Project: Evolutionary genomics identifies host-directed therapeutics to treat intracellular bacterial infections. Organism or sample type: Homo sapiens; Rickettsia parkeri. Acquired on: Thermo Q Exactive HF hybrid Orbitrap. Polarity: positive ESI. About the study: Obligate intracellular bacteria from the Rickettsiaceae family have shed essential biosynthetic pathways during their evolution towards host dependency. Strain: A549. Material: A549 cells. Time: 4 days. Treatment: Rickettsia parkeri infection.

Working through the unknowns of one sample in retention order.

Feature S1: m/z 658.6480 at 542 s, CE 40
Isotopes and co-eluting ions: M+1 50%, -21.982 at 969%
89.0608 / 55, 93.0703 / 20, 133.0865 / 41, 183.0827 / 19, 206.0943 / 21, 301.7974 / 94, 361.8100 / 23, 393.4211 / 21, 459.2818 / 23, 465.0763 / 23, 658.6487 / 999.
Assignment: Ion formula C42H85NNaO2+; adduct and structure open. Another ion of the same compound would help confirm this.

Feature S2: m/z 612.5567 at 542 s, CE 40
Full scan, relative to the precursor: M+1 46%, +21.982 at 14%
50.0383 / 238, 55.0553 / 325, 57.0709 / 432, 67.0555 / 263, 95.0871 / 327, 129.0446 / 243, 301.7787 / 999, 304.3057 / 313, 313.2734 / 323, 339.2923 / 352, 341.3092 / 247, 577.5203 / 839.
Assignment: Ion formula C37H74NO5+; adduct and structure open.

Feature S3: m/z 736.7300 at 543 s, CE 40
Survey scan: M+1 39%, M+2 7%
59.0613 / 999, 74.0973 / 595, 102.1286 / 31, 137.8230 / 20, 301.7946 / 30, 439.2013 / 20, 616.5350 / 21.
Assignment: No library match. No confident formula. Small ions: 74.0973 C4H12N+, 59.0613 C2H7N2+.

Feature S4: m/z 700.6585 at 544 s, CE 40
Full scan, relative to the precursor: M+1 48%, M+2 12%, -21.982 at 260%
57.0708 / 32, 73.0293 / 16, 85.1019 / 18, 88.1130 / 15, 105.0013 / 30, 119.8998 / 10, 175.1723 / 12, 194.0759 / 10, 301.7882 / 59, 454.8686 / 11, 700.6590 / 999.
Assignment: Ion formula C44H87NNaO3+; adduct and structure open. Another ion of the same compound would help confirm this.

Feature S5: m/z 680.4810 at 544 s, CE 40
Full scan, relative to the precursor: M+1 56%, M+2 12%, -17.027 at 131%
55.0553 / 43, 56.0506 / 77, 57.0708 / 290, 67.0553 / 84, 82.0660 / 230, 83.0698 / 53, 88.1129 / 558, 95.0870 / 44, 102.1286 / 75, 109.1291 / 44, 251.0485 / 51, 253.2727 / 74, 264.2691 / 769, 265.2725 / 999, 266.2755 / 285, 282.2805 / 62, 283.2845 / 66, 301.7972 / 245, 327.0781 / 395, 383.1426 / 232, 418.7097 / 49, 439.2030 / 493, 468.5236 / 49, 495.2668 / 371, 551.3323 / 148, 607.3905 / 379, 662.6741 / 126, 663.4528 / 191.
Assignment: Ion formula probably C42H67NO4P+.

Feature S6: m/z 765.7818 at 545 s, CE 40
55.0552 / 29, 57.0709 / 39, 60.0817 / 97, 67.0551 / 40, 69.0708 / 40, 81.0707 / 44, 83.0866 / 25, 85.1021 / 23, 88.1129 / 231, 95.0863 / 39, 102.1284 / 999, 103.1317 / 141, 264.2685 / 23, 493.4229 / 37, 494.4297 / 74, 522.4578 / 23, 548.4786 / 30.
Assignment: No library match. No confident formula. Small ions: 102.1284 C6H16N+, 88.1129 C5H14N+, 60.0817 C3H10N+. The spectrum may be mixed.

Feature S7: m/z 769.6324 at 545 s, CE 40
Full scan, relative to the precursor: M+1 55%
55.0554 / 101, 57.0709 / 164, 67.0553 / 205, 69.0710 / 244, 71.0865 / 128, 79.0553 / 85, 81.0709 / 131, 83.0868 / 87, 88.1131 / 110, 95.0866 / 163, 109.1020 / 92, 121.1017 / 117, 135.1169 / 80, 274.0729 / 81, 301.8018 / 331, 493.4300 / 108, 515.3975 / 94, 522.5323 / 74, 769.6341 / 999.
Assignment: Ion formula C47H86NaO6+; adduct and structure open. Likely class: Glycerolipids. A better scan would help confirm this. Confidence 0.95.
Peaks: 769.6341: C47H86NaO6+ (precursor) | 493.4300: C31H57O4+ | 135.1169: C10H15+ | 121.1017: C9H13+ | 109.1020: C8H13+ | 95.0866: C7H11+ | 83.0868: C6H11+ | 81.0709: C6H9+ | 79.0553: C6H7+ | 71.0865: C5H11+ | 69.0710: C5H9+ | 67.0553: C5H7+ | 57.0709: C4H9+ | 55.0554: C4H7+

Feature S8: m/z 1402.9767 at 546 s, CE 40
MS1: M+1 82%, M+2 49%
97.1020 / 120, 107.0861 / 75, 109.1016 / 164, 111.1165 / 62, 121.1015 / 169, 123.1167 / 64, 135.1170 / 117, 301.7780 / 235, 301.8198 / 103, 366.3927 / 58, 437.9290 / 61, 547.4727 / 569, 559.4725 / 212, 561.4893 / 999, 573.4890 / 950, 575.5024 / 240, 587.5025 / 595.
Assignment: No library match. No confident formula. Small ions: 121.1015 C9H13+, 109.1016 C8H13+, 107.0861 C8H11+, 97.1020 C7H13+.

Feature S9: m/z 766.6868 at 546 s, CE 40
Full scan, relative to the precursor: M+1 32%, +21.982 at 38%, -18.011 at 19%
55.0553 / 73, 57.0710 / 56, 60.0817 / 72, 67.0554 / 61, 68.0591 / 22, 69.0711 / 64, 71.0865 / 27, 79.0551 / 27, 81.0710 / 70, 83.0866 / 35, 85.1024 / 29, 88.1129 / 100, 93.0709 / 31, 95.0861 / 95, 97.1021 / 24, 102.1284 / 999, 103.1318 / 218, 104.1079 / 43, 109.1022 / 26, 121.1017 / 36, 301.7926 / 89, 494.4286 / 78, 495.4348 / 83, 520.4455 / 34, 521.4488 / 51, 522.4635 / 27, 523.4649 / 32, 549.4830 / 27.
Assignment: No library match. No confident formula. Small ions: 102.1284 C6H16N+, 95.0861 C7H11+, 88.1129 C5H14N+, 60.0817 C3H10N+.

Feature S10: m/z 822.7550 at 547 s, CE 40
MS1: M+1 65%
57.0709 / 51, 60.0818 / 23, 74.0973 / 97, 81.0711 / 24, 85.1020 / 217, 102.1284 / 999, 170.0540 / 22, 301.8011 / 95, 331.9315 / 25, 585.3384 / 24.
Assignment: Ion formula probably C51H100NO6+. Confidence 0.84.
Peaks: 85.1020: C6H13+ | 57.0709: C4H9+

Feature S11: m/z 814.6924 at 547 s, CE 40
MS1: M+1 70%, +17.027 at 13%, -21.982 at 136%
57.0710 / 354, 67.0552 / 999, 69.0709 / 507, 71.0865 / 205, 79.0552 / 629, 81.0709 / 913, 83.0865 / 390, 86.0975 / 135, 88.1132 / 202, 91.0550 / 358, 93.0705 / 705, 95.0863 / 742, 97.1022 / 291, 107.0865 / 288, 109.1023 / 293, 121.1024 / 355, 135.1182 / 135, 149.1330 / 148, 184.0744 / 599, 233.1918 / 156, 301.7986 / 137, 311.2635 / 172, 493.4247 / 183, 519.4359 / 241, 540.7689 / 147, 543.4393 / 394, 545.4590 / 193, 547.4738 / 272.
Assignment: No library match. No confident formula. Small ions: 149.1330 C11H17+, 135.1182 C10H15+, 121.1024 C9H13+, 109.1023 C8H13+, 107.0865 C8H11+, 97.1022 C7H13+, 95.0863 C7H11+, 93.0705 C7H9+, 91.0550 C7H7+, 88.1132 C5H14N+, 86.0975 C5H12N+, 83.0865 C6H11+, 81.0709 C6H9+, 79.0552 C6H7+, 71.0865 C5H11+, 67.0552 C5H7+. Commonly read as 91.0550 (benzyl or tropylium), though other structures fit.

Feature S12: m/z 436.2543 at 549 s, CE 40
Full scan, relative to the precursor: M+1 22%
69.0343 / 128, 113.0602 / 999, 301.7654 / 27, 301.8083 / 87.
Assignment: [M+NH4]+ of C20H34O9; best candidate, uncertain: C=C(C)C(=O)OCCOCCOCCOCCOCCOCCOC(=O)C(=C)C. Likely class: Carboxylic acids and derivatives. Confidence 0.68.
Peaks: 113.0602: C6H9O2+ | 69.0343: C4H5O+
Chance of each structure for C20H34O9 [M+NH4]+: C=C(C)C(=O)OCCOCCOCCOCCOCCOCCOC(=O)C(=C)C (0.68) | none of these (0.32)

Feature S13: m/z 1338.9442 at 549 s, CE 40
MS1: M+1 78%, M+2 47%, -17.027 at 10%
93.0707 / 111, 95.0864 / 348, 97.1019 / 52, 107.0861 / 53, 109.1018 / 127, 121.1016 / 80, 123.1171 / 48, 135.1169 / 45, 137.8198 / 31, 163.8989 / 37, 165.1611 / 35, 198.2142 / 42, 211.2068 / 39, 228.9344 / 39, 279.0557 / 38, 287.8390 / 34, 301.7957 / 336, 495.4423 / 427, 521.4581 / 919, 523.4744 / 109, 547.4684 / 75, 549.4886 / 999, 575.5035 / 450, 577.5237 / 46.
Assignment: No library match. No confident formula. Small ions: 121.1016 C9H13+, 109.1018 C8H13+, 107.0861 C8H11+, 97.1019 C7H13+, 95.0864 C7H11+, 93.0707 C7H9+.

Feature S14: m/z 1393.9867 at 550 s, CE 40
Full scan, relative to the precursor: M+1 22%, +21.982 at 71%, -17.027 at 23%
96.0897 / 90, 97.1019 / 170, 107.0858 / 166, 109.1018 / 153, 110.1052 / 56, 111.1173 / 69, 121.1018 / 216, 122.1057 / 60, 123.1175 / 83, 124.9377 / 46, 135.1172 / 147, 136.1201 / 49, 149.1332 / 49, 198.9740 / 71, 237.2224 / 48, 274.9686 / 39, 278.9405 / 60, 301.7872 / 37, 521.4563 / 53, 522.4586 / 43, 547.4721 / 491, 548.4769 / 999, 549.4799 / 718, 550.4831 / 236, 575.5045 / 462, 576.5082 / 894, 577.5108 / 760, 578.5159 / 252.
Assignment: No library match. No confident formula. Small ions: 135.1172 C10H15+, 123.1175 C9H15+, 121.1018 C9H13+, 111.1173 C8H15+, 109.1018 C8H13+, 107.0858 C8H11+, 97.1019 C7H13+.

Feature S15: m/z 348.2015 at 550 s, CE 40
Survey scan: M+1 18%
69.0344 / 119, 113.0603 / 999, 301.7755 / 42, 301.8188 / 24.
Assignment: [M+NH4]+ of C16H26O7; a weak lead is Tetraethylene glycol dimethacrylate, C=C(C)C(=O)OCCOCCOCCOCCOC(=O)C(=C)C or something close to it. Likely class: Carboxylic acids and derivatives. Confidence 0.51.
Peaks: 113.0603: C6H9O2+ | 69.0344: C4H5O+
Chance of each structure for C16H26O7 [M+NH4]+: Tetraethylene glycol dimethacrylate, C=C(C)C(=O)OCCOCCOCCOCCOC(=O)C(=C)C (0.33) | C=C(C)C(=O)OCCOCC(OCC)OCCOC(=O)C(=C)C (0.04) | none of these (0.63)

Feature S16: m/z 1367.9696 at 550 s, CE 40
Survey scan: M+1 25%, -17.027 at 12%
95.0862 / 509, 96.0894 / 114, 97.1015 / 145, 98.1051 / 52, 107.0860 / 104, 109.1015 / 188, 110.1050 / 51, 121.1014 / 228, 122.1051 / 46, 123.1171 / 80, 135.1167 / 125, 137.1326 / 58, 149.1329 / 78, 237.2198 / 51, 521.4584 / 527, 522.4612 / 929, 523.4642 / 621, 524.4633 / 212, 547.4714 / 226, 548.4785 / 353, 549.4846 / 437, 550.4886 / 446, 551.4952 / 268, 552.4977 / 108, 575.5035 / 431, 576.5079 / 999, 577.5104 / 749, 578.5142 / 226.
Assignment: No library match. No confident formula. Small ions: 149.1329 C11H17+, 123.1171 C9H15+, 121.1014 C9H13+, 109.1015 C8H13+, 107.0860 C8H11+, 97.1015 C7H13+, 95.0862 C7H11+.

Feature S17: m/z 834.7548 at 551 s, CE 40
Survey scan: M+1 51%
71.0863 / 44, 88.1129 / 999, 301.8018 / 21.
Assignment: Ion formula probably C52H100NO6+. Likely class: Glycerolipids. Confidence 0.88.
Peaks: 71.0863: C5H11+

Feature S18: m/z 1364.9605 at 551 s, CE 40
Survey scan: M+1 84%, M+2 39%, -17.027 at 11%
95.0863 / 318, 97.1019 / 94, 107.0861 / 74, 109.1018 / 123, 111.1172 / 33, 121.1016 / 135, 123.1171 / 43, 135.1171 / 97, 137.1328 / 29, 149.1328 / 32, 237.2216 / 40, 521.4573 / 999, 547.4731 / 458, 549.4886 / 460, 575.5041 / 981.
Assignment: Ion formula probably C73H140NO17P2+. Another ion of the same compound would help confirm this. Much of the strong signal is not assigned to this ion.

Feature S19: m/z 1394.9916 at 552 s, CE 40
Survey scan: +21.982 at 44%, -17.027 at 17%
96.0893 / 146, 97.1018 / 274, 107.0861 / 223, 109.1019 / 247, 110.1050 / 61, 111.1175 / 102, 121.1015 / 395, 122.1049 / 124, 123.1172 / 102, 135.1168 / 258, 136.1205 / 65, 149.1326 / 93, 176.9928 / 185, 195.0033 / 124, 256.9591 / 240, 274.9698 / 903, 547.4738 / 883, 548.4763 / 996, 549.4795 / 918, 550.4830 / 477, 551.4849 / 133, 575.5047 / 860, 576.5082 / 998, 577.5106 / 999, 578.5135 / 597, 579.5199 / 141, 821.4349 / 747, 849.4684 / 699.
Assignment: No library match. No confident formula. Small ions: 123.1172 C9H15+, 121.1015 C9H13+, 111.1175 C8H15+, 109.1019 C8H13+, 107.0861 C8H11+, 97.1018 C7H13+.
